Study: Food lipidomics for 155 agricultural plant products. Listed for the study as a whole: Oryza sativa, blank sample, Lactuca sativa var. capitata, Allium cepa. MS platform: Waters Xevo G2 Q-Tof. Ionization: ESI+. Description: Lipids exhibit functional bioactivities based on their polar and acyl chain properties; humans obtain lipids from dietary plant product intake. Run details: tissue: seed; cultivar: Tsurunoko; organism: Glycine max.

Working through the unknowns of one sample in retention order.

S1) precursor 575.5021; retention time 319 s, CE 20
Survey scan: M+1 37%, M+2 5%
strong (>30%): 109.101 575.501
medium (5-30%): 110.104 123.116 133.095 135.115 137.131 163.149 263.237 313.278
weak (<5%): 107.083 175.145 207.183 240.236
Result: Ion formula probably C37H67O4+.
Annotated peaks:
575.501: C37H67O4+ (precursor)
263.237: C18H31O+
163.149: C12H19+
137.131: C10H17+
123.116: C9H15+
109.101: C8H13+

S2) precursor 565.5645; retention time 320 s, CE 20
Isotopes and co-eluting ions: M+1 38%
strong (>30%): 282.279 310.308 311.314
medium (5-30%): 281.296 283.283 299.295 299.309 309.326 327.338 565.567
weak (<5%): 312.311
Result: Likely N-[2-(hexadecanoylamino)ethyl]octadecanamide, CCCCCCCCCCCCCCCCCC(=O)NCCNC(=O)CCCCCCCCCCCCCCC or a close isomer (C36H72N2O2, [M+H]+). Class: Fatty Acyls.
Structure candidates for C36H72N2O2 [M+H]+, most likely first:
N-[2-(hexadecanoylamino)ethyl]octadecanamide, CCCCCCCCCCCCCCCCCC(=O)NCCNC(=O)CCCCCCCCCCCCCCC (73%)
none of these (27%)
Annotated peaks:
565.567: C36H73N2O2+ (precursor)
327.338: C20H43N2O+
310.308: C20H40NO+
309.326: C20H41N2+
299.295: C19H39O2+
282.279: C18H36NO+
281.296: C18H37N2+

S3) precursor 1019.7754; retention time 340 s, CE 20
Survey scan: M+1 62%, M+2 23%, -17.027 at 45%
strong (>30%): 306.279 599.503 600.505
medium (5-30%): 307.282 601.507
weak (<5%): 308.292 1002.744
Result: C59H108N2O9P+; most likely C59H104NO9P as [M+NH4]+. No structure assigned.
Structure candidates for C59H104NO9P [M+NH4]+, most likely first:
CCCCCC=CCC=CCCCCCCCC(=O)NCCOP(=O)(O)OCC(COC(=O)CCCCCCCC=CCC=CCCCCC)OC(=O)CCCCCCCC=CCC=CCCCCC (30%)
CCCC=CCC=CCCCCCCCC(=O)OCC(COP(=O)(O)OCCNC(=O)CCCCCCCC=CCC=CCCCCC)OC(=O)CCCCCCCCCC=CCC=CCCCCC (3%)
CCCCCC=CCC=CCC=CCCCCCCC(=O)OCC(COP(=O)(O)OCCNC(=O)CCCCCCCC=CCC=CCCCCC)OC(=O)CCCCC=CCCCCCCCCC (3%)
none of these (64%)
Annotated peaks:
306.279: C20H36NO+

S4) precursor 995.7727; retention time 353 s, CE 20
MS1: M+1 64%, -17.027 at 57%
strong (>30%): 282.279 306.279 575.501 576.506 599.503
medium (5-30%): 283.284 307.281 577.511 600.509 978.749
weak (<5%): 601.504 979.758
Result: C57H108N2O9P+; most likely C57H104NO9P as [M+NH4]+. No structure assigned.
Structure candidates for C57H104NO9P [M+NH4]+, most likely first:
CCCCCC=CCC=CCCCCCCCC(=O)NCCOP(=O)(O)OCC(COC(=O)CCCCCCCCCCCCCCC)OC(=O)CCCCCCCC=CCC=CCCCCC (30%)
CCCCCC=CCC=CCCCCCCCC(=O)NCCOP(=O)(O)OCC(COC(=O)CCCCCCCC=CCC=CCCCCC)OC(=O)CCCCCCCCCCCCCCC (23%)
none of these (47%)
Annotated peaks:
978.749: C57H105NO9P+ loss of NH3
306.279: C20H36NO+
282.279: C18H36NO+

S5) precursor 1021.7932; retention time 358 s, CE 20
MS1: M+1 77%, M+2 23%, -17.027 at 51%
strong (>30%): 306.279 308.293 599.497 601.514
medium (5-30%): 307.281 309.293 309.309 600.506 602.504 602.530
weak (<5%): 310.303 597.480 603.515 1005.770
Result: C59H110N2O9P+; most likely C59H106NO9P as [M+NH4]+. No structure assigned.
Structure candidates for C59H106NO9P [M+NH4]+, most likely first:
CCCCCC=CCC=CCCCCCCCC(=O)NCCOP(=O)(O)OCC(COC(=O)CCCCCCCC=CCCCCCCCC)OC(=O)CCCCCCCC=CCC=CCCCCC (18%)
none of these (82%)
Annotated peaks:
1005.770: C58H106N2O9P+ loss of CH4
308.293: C20H38NO+
306.279: C20H36NO+

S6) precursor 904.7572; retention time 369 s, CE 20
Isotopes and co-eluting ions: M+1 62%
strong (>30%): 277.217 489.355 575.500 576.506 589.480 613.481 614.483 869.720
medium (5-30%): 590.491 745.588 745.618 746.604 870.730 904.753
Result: Ion formula C55H102NO8+; adduct and structure open.
Annotated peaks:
904.753: C55H102NO8+ (precursor)
870.730: C55H98O7+•
869.720: C55H97O7+ loss of H2O + NH3
746.604: C46H82O7+•
745.618: C46H83NO6+•
745.588: C45H79NO7+•
590.491: C37H66O5+•
589.480: C37H65O5+
575.500: C37H67O4+
277.217: C18H29O2+

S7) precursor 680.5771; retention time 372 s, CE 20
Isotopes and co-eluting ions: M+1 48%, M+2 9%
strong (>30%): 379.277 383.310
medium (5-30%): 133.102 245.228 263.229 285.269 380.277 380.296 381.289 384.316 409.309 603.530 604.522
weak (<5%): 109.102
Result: Ion formula probably C41H78NO6+. This scan alone may not settle the call. Much of the strong signal is not assigned to this ion.

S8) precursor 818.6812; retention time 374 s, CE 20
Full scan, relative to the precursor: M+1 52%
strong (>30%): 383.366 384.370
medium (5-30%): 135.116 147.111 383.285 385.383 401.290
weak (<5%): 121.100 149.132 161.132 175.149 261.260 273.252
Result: [M+NH4]+ of C50H88O7; a weak lead is CCCCCCCCCCCCCCCC(=O)OCC1OC(OC2CCC3(C)C(=CCC4C3CCC3(C)C(C(C)CCC(C)C(C)C)CCC43)C2)C(O)C(O)C1O or something close to it.
Structure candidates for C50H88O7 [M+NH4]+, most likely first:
CCCCCCCCCCCCCCCC(=O)OCC1OC(OC2CCC3(C)C(=CCC4C3CCC3(C)C(C(C)CCC(C)C(C)C)CCC43)C2)C(O)C(O)C1O (54%)
none of these (46%)
Annotated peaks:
401.290: C22H41O6+
385.383: C28H49+
383.366: C28H47+
161.132: C12H17+
149.132: C11H17+
135.116: C10H15+
